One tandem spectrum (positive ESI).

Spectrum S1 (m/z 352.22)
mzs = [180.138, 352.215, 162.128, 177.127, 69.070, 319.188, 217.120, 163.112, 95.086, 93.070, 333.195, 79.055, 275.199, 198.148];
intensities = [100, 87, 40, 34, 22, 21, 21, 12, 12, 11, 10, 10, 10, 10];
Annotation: Tentative composition C20H31O5+. What was isolated is the M+1 isotope of that ion. Observed at 3.3 min.

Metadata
Source: Euphorbiaceae
Instrument: Q-Exactive Plus
Preparation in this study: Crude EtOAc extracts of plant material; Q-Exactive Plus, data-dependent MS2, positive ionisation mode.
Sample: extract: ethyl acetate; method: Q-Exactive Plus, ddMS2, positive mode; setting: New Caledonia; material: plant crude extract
Study: New Caledonian Euphorbiaceae part1
MassIVE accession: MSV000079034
